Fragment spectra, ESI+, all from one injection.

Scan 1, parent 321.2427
69.070   13 C5H9+
81.070   32 C6H9+
93.070   19 C7H9+
95.049   19 C6H7O+
95.086   40 C7H11+
107.086   18 C8H11+
109.065   73 C7H9O+
109.102   41 C8H13+
121.102   13 C9H13+
123.117   14 C9H15+
133.102   11 C10H13+
137.097   29 C9H13O+
165.091   16 C10H13O2+
167.071   64 C9H11O3+
177.055   100
205.086   39
285.149   20
303.159   18
Which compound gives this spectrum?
C20H33O3+; most likely C20H32O3 as [M+H]+. No structure assigned. (p = 0.78). RT 4.0 min.

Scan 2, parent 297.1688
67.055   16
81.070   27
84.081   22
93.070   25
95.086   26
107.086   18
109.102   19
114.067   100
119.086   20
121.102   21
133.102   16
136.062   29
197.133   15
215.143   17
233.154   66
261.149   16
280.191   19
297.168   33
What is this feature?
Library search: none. Formula: undetermined. Neutral losses: 2 H2O to 261.149, CH2O2 + H2O to 233.154. Low-mass fragments fit 136.062 C5H6N5+, 133.102 C10H13+, 121.102 C9H13+, 119.086 C9H11+, 114.067 C4H8N3O+, 109.102 C8H13+, 107.086 C8H11+, 95.086 C7H11+, 93.070 C7H9+, 84.081 C5H10N+, 81.070 C6H9+, 67.055 C5H7+. RT 3.2 min.

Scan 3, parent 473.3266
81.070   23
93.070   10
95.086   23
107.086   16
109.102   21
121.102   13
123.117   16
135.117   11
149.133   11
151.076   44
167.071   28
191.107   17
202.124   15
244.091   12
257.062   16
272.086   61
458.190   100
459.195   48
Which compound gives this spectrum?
The ion is C29H45O5+. RT 5.8 min.

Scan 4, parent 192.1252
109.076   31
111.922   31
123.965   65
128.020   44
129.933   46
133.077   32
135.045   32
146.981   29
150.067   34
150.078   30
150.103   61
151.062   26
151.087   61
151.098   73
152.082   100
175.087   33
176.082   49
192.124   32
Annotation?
Best ion formula, uncertain: C9H14N5+. Another ion of the same compound would help confirm this. RT 7.5 min.

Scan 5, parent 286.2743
57.070   6 C4H9+
58.066   34 C3H8N+
71.086   4 C5H11+
76.076   100 C3H10NO+
269.248   5 C17H33O2+
286.274   11 C17H36NO2+ (precursor)
Annotation?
[M+H]+ of C17H35NO2; a weak lead is N-(2-hydroxypropyl)tetradecanamide, CCCCCCCCCCCCCC(=O)NCC(C)O or something close to it. Likely class: Fatty Acyls. (p = 0.59). RT 5.4 min.
Candidates for C17H35NO2 [M+H]+, with the chance of each: N-(2-hydroxypropyl)tetradecanamide, CCCCCCCCCCCCCC(=O)NCC(C)O, p=0.59 | none of these, p=0.41

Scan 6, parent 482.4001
81.070   38 C6H9+
95.086   100 C7H11+
107.086   47 C8H11+
109.102   66 C8H13+
111.081   37 C7H11O+
121.102   47 C9H13+
133.102   36 C10H13+
135.117   49 C10H15+
149.133   42 C11H17+
161.133   43 C12H17+
163.148   66 C12H19+
175.149   41 C13H19+
177.164   33 C13H21+
189.164   37 C14H21+
203.180   51 C15H23+
215.180   31 C16H23+
423.363   45 C30H47O+
441.373   32 C30H49O2+
Annotation?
Best ion formula, uncertain: C32H52NO2+. Another ion of the same compound would help confirm this. (p = 0.79). RT 5.5 min.

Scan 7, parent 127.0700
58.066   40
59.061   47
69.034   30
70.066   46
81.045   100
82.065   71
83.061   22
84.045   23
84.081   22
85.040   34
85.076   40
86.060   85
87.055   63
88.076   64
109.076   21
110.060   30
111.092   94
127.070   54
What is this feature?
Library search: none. Formula: undetermined. RT 6.7 min.

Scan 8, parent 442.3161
81.070   50 C6H9+
84.081   45
86.097   92
93.070   40 C7H9+
95.086   41 C7H11+
107.086   34 C8H11+
119.086   36 C9H11+
121.102   35 C9H13+
133.102   35 C10H13+
137.060   38 C8H9O2+
145.102   32 C11H13+
147.118   30 C11H15+
157.101   31 C12H13+
335.238   33
353.248   97 C24H33O2+
371.258   100 C24H35O3+
372.261   30
389.269   79 C24H37O4+
Identity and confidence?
Best ion formula, uncertain: C24H44NO6+. (p = 0.87). RT 3.6 min.

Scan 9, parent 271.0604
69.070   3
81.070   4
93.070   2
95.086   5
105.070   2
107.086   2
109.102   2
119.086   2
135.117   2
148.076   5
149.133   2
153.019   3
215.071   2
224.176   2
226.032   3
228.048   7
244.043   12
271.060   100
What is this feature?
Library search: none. Formula: undetermined. Low-mass fragments fit 69.070 C5H9+. RT 3.6 min.

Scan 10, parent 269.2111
69.070   48 C5H9+
81.070   47 C6H9+
83.086   18 C6H11+
93.070   18 C7H9+
95.086   45 C7H11+
109.102   21 C8H13+
121.102   20 C9H13+
135.117   21 C10H15+
175.112   20
195.118   100
209.133   17
213.128   18
223.148   17
236.156   17
251.180   93
251.200   18
252.183   22
269.212   21 C16H29O3+ (precursor)
Best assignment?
C16H29O3+; most likely C16H28O3 as [M+H]+. No structure assigned. (p = 0.86). RT 3.9 min.
Candidates for C16H28O3 [M+H]+, with the chance of each: COC(C)(C)CCCC(C)CC=CC(C)=CC(=O)O, p=0.18 | none of these, p=0.82

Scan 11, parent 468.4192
69.070   61 C5H9+
70.066   16 C4H8N+
81.070   100 C6H9+
84.081   48 C5H10N+
89.060   18
93.070   24 C7H9+
95.086   55 C7H11+
107.086   31 C8H11+
109.101   37 C8H13+
119.086   17 C9H11+
121.102   23 C9H13+
123.117   19 C9H15+
133.102   15 C10H13+
135.117   21 C10H15+
149.133   17 C11H17+
152.144   35 C10H18N+
220.206   15 C15H26N+
468.420   40 C32H54NO+ (precursor)
What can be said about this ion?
C32H54NO+; most likely C32H53NO as [M+H]+. No structure assigned. Likely class: Prenol lipids. (p = 0.84). RT 6.4 min.

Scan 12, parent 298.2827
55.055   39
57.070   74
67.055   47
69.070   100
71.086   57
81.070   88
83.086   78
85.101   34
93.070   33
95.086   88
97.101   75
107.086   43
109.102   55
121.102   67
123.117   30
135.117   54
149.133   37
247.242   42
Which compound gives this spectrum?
The ion is C19H37O2+. What was isolated is the M+1 isotope of that ion. (p = 0.98). RT 5.7 min.

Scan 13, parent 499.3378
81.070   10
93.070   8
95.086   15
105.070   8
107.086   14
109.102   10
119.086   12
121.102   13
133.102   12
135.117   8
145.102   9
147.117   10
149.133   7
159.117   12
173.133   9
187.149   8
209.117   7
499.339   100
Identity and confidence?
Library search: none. Candidate ion formulas, none certain: C26H47N2O7+ (score 0.63, explains 96%). Under C26H47N2O7+: fragments: 187.149 C14H19+, 173.133 C13H17+, 159.117 C12H15+, 149.133 C11H17+, 147.117 C11H15+, 145.102 C11H13+, 135.117 C10H15+, 133.102 C10H13+, 121.102 C9H13+, 119.086 C9H11+, 109.102 C8H13+, 107.086 C8H11+, 105.070 C8H9+, 95.086 C7H11+, 93.070 C7H9+, 81.070 C6H9+. RT 4.4 min.

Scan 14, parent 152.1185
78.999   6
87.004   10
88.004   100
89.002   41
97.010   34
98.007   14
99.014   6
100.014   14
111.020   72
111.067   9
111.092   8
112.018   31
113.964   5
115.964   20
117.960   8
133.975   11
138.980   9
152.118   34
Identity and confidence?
Best ion formula, uncertain: C8H14N3+. Another ion of the same compound would help confirm this. Some main peaks are unassigned, so the spectrum may be mixed. RT 7.7 min.

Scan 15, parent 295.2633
55.055   45 C4H7+
67.055   53 C5H7+
69.070   100 C5H9+
81.070   98 C6H9+
83.086   91 C6H11+
93.070   37 C7H9+
95.086   95 C7H11+
97.101   84 C7H13+
107.086   39 C8H11+
109.101   66 C8H13+
111.117   36 C8H15+
121.102   52 C9H13+
123.117   38 C9H15+
135.117   46 C10H15+
149.133   46 C11H17+
245.227   56 C18H29+
250.217   57
263.237   45 C18H31O+
What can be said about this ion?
Tentatively the lipid FA 18:1;O methyl ester (C19H36O3, [M+H-H2O]+). (p = 0.66). RT 5.1 min.

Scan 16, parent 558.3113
81.070   15 C6H9+
95.086   18 C7H11+
107.086   16 C8H11+
109.101   18 C8H13+
119.086   13 C9H11+
121.101   18 C9H13+
133.102   16 C10H13+
147.118   13 C11H15+
159.117   15 C12H15+
187.149   15 C14H19+
311.238   15 C22H31O+
407.295   24
425.306   100
426.309   36
427.321   14
478.354   24 C28H48NO5+
479.357   14
523.356   18
Best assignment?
Best ion formula, uncertain: C28H48NO8S+. (p = 0.66). RT 4.3 min.

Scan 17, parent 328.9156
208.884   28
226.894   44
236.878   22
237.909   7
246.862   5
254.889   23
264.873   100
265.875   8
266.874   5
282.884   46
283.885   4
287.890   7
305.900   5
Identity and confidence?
Reads as inorganic or metal-containing ion. (p = 0.80). RT 9.0 min.

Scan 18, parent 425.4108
69.070   25 C5H9+
81.070   67 C6H9+
95.086   43 C7H11+
107.086   22 C8H11+
109.102   40 C8H13+
121.102   30 C9H13+
123.117   24 C9H15+
135.117   24 C10H15+
142.123   21 C8H16NO+
149.133   24 C11H17+
165.091   26 C10H13O2+
167.071   34
169.170   41 C10H21N2+
170.154   100 C10H20NO+
187.181   36 C10H23N2O+
281.296   28 C18H37N2+
282.280   89 C18H36NO+
299.306   22 C18H39N2O+
What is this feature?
C26H53N2O2+; most likely C26H52N2O2 as [M+H]+. No structure assigned. This scan alone may not settle the call. (p = 0.81). RT 6.0 min.
Candidates for C26H52N2O2 [M+H]+, with the chance of each: CCCCCCCCCCCCCCCC(=O)NCCNC(=O)CCCCCCC (in silico), p=0.16 | none of these, p=0.84

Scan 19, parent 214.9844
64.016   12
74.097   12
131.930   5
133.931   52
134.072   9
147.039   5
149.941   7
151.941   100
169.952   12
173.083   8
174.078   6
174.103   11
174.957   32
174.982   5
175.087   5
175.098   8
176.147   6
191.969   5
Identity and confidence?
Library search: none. Formula: undetermined. RT 7.5 min.

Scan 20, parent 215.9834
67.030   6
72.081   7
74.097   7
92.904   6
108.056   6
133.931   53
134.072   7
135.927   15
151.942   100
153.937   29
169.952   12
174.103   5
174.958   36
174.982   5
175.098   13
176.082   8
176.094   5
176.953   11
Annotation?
Reads as inorganic or metal-containing ion. (p = 0.80). RT 6.7 min.

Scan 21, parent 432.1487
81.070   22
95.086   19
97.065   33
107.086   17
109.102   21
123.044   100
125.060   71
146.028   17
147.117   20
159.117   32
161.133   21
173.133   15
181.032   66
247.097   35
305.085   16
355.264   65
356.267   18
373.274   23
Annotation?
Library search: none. Candidate ion formulas, none certain: C22H26NO6S+ (score 0.39, explains 84%). Low-mass fragments fit 173.133 C13H17+, 161.133 C12H17+, 159.117 C12H15+, 147.117 C11H15+, 125.060 C7H9O2+, 123.044 C7H7O2+, 109.102 C8H13+, 107.086 C8H11+, 97.065 C6H9O+, 95.086 C7H11+, 81.070 C6H9+. RT 3.8 min.

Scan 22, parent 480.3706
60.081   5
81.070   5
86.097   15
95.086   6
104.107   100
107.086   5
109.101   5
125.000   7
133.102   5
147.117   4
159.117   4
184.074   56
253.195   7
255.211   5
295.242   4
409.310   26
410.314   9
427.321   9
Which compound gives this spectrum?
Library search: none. Formula: undetermined. Low-mass fragments fit 133.102 C10H13+, 109.101 C8H13+, 107.086 C8H11+, 104.107 C5H14NO+, 95.086 C7H11+, 86.097 C5H12N+, 81.070 C6H9+. RT 5.0 min.

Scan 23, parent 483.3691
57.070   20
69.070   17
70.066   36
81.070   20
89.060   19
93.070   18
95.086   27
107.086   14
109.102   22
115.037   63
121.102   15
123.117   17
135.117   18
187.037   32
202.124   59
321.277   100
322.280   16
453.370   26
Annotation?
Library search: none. Formula: undetermined. Low-mass fragments fit 135.117 C10H15+, 123.117 C9H15+, 121.102 C9H13+, 109.102 C8H13+, 107.086 C8H11+, 95.086 C7H11+, 93.070 C7H9+, 89.060 C4H9O2+, 81.070 C6H9+, 70.066 C4H8N+, 69.070 C5H9+, 57.070 C4H9+. RT 5.7 min.

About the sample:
Species: Mus musculus
Instrument: Q-Exactive
Material: feces
Data set: assorted dataset
